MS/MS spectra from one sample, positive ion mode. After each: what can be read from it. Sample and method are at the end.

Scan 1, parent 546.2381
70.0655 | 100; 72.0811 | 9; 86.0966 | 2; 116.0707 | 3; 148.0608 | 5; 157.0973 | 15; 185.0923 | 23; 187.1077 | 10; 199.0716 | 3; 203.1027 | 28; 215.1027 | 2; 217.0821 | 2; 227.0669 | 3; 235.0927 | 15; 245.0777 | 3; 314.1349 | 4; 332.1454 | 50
Small ions: 157.0973 C7H13N2O2+, 72.0811 C4H10N+, 70.0655 C4H8N+. Formula candidates: C26H36N5O6S+, score 0.09. It comes off at 1.7 min.

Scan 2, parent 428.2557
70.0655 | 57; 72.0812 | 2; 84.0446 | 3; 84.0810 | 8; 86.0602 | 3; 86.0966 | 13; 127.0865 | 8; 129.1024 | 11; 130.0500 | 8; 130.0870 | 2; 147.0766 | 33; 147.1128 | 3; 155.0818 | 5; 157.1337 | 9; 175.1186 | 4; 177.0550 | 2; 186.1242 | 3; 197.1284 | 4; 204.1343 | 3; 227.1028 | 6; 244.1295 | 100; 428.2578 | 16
Small ions: 157.1337 C8H17N2O+, 155.0818 C7H11N2O2+, 147.0766 C5H11N2O3+, 130.0500 C5H8NO3+, 129.1024 C6H13N2O+, 127.0865 C6H11N2O+, 86.0966 C5H12N+, 84.0810 C5H10N+, 70.0655 C4H8N+. Formula candidates: C24H34N3O4+, score 0.16. It comes off at 1.8 min.

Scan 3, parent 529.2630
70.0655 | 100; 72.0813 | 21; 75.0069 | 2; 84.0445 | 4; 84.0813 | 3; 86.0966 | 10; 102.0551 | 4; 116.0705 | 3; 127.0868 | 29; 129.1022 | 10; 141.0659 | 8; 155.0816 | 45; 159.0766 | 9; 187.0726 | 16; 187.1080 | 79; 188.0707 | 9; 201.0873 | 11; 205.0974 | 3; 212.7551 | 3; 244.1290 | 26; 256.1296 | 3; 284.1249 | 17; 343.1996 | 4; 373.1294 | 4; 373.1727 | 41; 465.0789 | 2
Likely formula C22H36N6O9 ([M+H]+, ion C22H37N6O9+). Estimated probability 0.89. It comes off at 1.8 min.
Peak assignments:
  70.0655 = C4H8N+
  72.0813 = C4H10N+
  84.0445 = C4H6NO+
  86.0966 = C5H12N+
  102.0551 = C4H8NO2+
  127.0868 = C6H11N2O+
  129.1022 = C6H13N2O+
  141.0659 = C6H9N2O2+
  155.0816 = C7H11N2O2+
  159.0766 = C6H11N2O3+
  187.0726 = C8H7N6+
  187.1080 = C8H15N2O3+
  188.0707 = C11H10NO2+
  201.0873 = C8H13N2O4+
  244.1290 = C10H18N3O4+
  284.1249 = C12H18N3O5+
  373.1727 = C15H25N4O7+

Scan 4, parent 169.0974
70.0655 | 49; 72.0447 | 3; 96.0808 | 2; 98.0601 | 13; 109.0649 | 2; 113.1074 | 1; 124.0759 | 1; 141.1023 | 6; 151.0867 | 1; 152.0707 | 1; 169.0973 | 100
Likely Cyclo(-Ala-Pro), CC1N=C(O)C2CCCN2C1=O (C8H12N2O2, [M+H]+). Estimated probability 0.71. It comes off at 1.8 min.
Peak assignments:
  70.0655 = C4H8N+ pyrrolinium (proline/pyrrolidine immonium)
  72.0447 = C3H6NO+ (C5H7NO lost)
  96.0808 = C6H10N+ (C2H3NO2 lost)
  98.0601 = C5H8NO+ (C3H5NO lost)
  141.1023 = C7H13N2O+ (CO lost)
  169.0973 = C8H13N2O2+ precursor
Structure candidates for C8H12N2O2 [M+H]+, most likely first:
  Cyclo(-Ala-Pro), CC1N=C(O)C2CCCN2C1=O 0.71
  not listed 0.29

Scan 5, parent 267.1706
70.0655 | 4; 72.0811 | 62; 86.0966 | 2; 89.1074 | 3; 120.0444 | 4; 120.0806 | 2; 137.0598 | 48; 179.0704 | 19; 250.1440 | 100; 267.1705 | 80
Likely COc1cc(CCC(=O)NCCCCN)ccc1O (C14H22N2O3, [M+H]+). Likely class: Phenols. Estimated probability 0.77. It comes off at 1.8 min.
Peak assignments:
  72.0811 = C4H10N+
  137.0598 = C8H9O2+
  179.0704 = C10H11O3+ (C4H12N2 lost)
  250.1440 = C14H20NO3+ (NH3 lost)
  267.1705 = C14H23N2O3+ precursor
Structure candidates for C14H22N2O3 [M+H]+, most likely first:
  COc1cc(CCC(=O)NCCCCN)ccc1O 0.77
  not listed 0.23

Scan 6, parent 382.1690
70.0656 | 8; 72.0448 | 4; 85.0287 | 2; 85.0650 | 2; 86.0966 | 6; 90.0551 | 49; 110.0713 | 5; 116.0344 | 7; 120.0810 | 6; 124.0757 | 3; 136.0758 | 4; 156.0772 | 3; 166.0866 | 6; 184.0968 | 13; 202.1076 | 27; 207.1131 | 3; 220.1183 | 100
Tentatively CC(C)(COC1OC(CO)C(O)C(O)C1O)C(O)C(=O)NCCC(=O)O or a related isomer (C15H27NO10, [M+H]+). Estimated probability 0.67. It comes off at 1.9 min.
Peak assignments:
  70.0656 = C4H8N+
  86.0966 = C5H12N+
  90.0551 = C3H8NO2+
  116.0344 = C4H6NO3+
  120.0810 = C8H10N+
  136.0758 = C8H10NO+
  166.0866 = C9H12NO2+
  184.0968 = C9H14NO3+
  202.1076 = C9H16NO4+
  220.1183 = C9H18NO5+
Structure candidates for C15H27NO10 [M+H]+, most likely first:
  CC(C)(COC1OC(CO)C(O)C(O)C1O)C(O)C(=O)NCCC(=O)O 0.23
  not listed 0.77

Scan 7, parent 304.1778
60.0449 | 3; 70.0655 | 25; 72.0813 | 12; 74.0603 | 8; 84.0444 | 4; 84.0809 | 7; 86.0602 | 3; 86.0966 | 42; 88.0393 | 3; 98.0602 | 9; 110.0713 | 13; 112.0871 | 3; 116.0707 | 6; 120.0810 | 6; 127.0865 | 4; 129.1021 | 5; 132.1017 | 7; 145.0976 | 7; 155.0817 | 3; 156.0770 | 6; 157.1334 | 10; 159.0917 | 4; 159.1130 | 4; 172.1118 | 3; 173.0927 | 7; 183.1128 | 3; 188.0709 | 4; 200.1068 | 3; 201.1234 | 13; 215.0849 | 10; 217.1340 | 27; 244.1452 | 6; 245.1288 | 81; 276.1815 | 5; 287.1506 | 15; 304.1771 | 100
Tentatively N=C(N)NCCCC1NC(=O)C(Cc2ccccc2)NC1=O or a related isomer (C15H21N5O2, [M+H]+). This scan alone may not settle the call. Estimated probability 0.55. It comes off at 1.9 min.
Peak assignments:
  70.0655 = C4H8N+
  72.0813 = C4H10N+
  74.0603 = C3H8NO+
  84.0444 = C4H6NO+
  84.0809 = C5H10N+
  86.0602 = C4H8NO+
  86.0966 = C5H12N+
  98.0602 = C5H8NO+
  110.0713 = C5H8N3+
  116.0707 = C5H10NO2+
  120.0810 = C8H10N+
  127.0865 = C6H11N2O+
  129.1021 = C6H13N2O+
  132.1017 = C6H14NO2+
  145.0976 = C6H13N2O2+
  156.0770 = C6H10N3O2+
  157.1334 = C8H17N2O+
  159.0917 = C10H11N2+
  159.1130 = C7H15N2O2+
  188.0709 = C11H10NO2+
  217.1340 = C13H17N2O+ (C2H5N3O lost)
  244.1452 = C14H18N3O+ (CH4N2O lost)
  245.1288 = C14H17N2O2+ (CH5N3 lost)
  276.1815 = C14H22N5O+ (CO lost)
  287.1506 = C15H19N4O2+ (NH3 lost)
  304.1771 = C15H22N5O2+ precursor
Structure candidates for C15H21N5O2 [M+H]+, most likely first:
  N=C(N)NCCCC1NC(=O)C(Cc2ccccc2)NC1=O 0.55
  not listed 0.45

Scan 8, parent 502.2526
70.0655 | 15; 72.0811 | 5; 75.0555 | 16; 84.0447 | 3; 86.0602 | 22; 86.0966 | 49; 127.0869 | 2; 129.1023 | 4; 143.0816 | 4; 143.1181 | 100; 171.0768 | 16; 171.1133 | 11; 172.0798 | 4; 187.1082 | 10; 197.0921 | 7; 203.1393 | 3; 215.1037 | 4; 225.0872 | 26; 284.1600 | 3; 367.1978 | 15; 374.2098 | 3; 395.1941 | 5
Best ion formula, uncertain: C21H36N5O9+. Estimated probability 0.53. It comes off at 1.9 min.
Peak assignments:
  70.0655 = C4H8N+
  72.0811 = C4H10N+
  75.0555 = C2H7N2O+
  86.0602 = C4H8NO+
  86.0966 = C5H12N+
  129.1023 = C6H13N2O+
  143.1181 = C7H15N2O+
  171.0768 = C7H11N2O3+
  171.1133 = C8H15N2O2+
  187.1082 = C8H15N2O3+
  197.0921 = C9H13N2O3+
  225.0872 = C10H13N2O4+

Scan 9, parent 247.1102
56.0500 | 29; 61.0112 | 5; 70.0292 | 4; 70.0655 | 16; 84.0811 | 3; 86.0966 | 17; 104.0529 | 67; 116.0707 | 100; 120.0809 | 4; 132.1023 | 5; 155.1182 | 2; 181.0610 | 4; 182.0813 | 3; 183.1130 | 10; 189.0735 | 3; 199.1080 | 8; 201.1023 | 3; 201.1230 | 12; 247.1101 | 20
Likely Methionylproline, CSCCC(N)C(=O)N1CCCC1C(=O)O or a close isomer (C10H18N2O3S, [M+H]+). Estimated probability 0.75. It comes off at 1.9 min.
Peak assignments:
  56.0500 = C3H6N+
  61.0112 = C2H5S+
  70.0292 = C3H4NO+
  70.0655 = C4H8N+
  86.0966 = C5H12N+
  104.0529 = C4H10NS+
  116.0707 = C5H10NO2+
  132.1023 = C6H14NO2+
  183.1130 = C9H15N2O2+ (CH4OS lost)
  199.1080 = C9H15N2O3+ (CH4S lost)
  201.1230 = C9H17N2O3+ (CH2S lost)
  247.1101 = C10H19N2O3S+ precursor
Structure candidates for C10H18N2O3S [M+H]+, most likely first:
  Methionylproline, CSCCC(N)C(=O)N1CCCC1C(=O)O 0.75
  not listed 0.25

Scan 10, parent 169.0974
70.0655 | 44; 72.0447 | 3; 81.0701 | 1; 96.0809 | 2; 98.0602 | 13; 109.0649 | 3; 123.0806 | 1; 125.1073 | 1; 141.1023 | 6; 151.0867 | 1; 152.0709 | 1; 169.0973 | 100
Likely Cyclo(-Ala-Pro), CC1N=C(O)C2CCCN2C1=O (C8H12N2O2, [M+H]+). Estimated probability 0.71. It comes off at 1.9 min.
Peak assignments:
  70.0655 = C4H8N+ pyrrolinium (proline/pyrrolidine immonium)
  72.0447 = C3H6NO+ (C5H7NO lost)
  96.0809 = C6H10N+ (C2H3NO2 lost)
  98.0602 = C5H8NO+ (C3H5NO lost)
  109.0649 = C7H9O+ (CH4N2O lost)
  141.1023 = C7H13N2O+ (CO lost)
  169.0973 = C8H13N2O2+ precursor
Structure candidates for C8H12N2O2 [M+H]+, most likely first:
  Cyclo(-Ala-Pro), CC1N=C(O)C2CCCN2C1=O 0.71
  not listed 0.29

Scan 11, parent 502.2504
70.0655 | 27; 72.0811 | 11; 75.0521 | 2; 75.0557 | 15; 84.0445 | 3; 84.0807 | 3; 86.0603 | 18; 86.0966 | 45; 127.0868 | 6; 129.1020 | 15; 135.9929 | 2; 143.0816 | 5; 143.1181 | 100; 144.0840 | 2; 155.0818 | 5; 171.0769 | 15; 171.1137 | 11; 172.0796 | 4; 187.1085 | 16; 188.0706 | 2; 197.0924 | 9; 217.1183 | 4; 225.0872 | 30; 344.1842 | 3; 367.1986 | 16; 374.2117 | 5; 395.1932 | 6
Best ion formula, uncertain: C21H36N5O9+. Estimated probability 0.53. It comes off at 2.0 min.
Peak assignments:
  70.0655 = C4H8N+
  72.0811 = C4H10N+
  75.0557 = C2H7N2O+
  86.0603 = C4H8NO+
  86.0966 = C5H12N+
  127.0868 = C6H11N2O+
  129.1020 = C6H13N2O+
  143.0816 = C6H11N2O2+
  143.1181 = C7H15N2O+
  155.0818 = C7H11N2O2+
  171.0769 = C7H11N2O3+
  171.1137 = C8H15N2O2+
  187.1085 = C8H15N2O3+
  197.0924 = C9H13N2O3+
  217.1183 = C9H17N2O4+
  225.0872 = C10H13N2O4+
  367.1986 = C17H27N4O5+
  395.1932 = C18H27N4O6+

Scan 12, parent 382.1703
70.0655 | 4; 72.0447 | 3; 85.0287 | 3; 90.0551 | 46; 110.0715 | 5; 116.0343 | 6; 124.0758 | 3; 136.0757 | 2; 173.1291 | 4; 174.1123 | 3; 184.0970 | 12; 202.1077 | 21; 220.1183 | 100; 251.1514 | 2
Tentatively CC(C)(COC1OC(CO)C(O)C(O)C1O)C(O)C(=O)NCCC(=O)O or a related isomer (C15H27NO10, [M+H]+). Estimated probability 0.68. It comes off at 2.0 min.
Peak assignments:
  90.0551 = C3H8NO2+
  116.0343 = C4H6NO3+
  184.0970 = C9H14NO3+
  202.1077 = C9H16NO4+
  220.1183 = C9H18NO5+
Structure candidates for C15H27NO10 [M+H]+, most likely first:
  CC(C)(COC1OC(CO)C(O)C(O)C1O)C(O)C(=O)NCCC(=O)O 0.23
  not listed 0.77

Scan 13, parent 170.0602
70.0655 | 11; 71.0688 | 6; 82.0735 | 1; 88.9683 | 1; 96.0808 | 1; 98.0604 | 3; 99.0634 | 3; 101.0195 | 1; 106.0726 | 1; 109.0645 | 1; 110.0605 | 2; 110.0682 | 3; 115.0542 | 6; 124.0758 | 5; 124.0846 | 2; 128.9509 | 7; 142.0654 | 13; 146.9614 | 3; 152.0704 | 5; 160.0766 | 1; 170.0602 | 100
[M+H-H2O]+ of C11H9NO2; best candidate, uncertain: Indoleacrylic acid, O=C(O)C=Cc1c[nH]c2ccccc12. It comes off at 2.0 min.

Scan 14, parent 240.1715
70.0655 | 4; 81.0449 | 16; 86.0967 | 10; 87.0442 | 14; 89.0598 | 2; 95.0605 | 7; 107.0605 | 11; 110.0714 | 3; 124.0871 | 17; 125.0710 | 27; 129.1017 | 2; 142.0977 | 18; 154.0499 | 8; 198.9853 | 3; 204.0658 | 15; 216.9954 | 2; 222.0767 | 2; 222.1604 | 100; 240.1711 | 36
Likely CCCCCC(=O)NC(CO)Cc1cnc[nH]1 (C12H21N3O2, [M+H]+). Likely class: Fatty Acyls. Estimated probability 0.71. It comes off at 2.0 min.
Peak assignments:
  70.0655 = C4H8N+
  81.0449 = C4H5N2+
  86.0967 = C5H12N+
  87.0442 = C4H7O2+
  95.0605 = C5H7N2+
  107.0605 = C6H7N2+
  124.0871 = C6H10N3+
  125.0710 = C6H9N2O+
  142.0977 = C6H12N3O+ (C6H10O lost)
  222.1604 = C12H20N3O+ (H2O lost)
  240.1711 = C12H22N3O2+ precursor
Structure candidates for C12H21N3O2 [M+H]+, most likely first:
  CCCCCC(=O)NC(CO)Cc1cnc[nH]1 0.71
  not listed 0.29

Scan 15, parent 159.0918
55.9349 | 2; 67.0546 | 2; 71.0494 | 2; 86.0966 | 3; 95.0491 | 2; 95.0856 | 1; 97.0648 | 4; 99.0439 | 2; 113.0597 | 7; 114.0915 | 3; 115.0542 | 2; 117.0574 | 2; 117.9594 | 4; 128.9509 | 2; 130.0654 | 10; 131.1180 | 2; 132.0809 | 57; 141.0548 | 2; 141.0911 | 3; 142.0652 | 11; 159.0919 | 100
[M+H]+ of C10H10N2; best candidate, uncertain: 1,5-Naphthalenediamine, Nc1cccc2c(N)cccc12. This scan alone may not settle the call. Estimated probability 0.52. It comes off at 2.0 min.
Peak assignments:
  67.0546 = C5H7+ (C5H4N2 lost)
  130.0654 = C9H8N+ (CH3N lost)
  132.0809 = C9H10N+ (HCN lost)
  142.0652 = C10H8N+ (NH3 lost)
  159.0919 = C10H11N2+ precursor
Structure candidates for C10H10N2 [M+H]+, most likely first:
  1,5-Naphthalenediamine, Nc1cccc2c(N)cccc12 0.52
  3-methyl-1,2-dihydroindole-3-carbonitrile, CC1(C#N)CNc2ccccc21 0.03
  2-methylidene-1H-quinolin-5-amine, C=C1C=Cc2c(N)cccc2N1 0.03
  not listed 0.42

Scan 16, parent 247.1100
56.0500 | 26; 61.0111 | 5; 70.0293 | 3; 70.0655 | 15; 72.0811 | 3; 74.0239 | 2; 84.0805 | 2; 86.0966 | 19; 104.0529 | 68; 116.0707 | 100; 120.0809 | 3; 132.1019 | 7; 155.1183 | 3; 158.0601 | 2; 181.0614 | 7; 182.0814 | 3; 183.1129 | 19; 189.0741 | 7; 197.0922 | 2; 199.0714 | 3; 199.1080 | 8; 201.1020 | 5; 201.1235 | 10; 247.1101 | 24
Likely Methionylproline, CSCCC(N)C(=O)N1CCCC1C(=O)O or a close isomer (C10H18N2O3S, [M+H]+). Estimated probability 0.74. It comes off at 2.0 min.
Peak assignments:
  56.0500 = C3H6N+
  61.0111 = C2H5S+
  70.0655 = C4H8N+
  86.0966 = C5H12N+
  104.0529 = C4H10NS+
  116.0707 = C5H10NO2+
  132.1019 = C6H14NO2+
  183.1129 = C9H15N2O2+ (CH4OS lost)
  199.1080 = C9H15N2O3+ (CH4S lost)
  201.1235 = C9H17N2O3+ (CH2S lost)
  247.1101 = C10H19N2O3S+ precursor
Structure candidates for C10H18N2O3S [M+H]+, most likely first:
  Methionylproline, CSCCC(N)C(=O)N1CCCC1C(=O)O 0.74
  not listed 0.26

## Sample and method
Sample origin: Bacteroides thetaiotaomicron
Acquired on: Q Exactive
Run details: treatment: Tomato extract; extract: C18 SPE, methanol-water (1:1); medium: PSB; method: C18 reverse phase, positive mode, Q Exactive; strain: VPI-5482; time: 72 h
Title: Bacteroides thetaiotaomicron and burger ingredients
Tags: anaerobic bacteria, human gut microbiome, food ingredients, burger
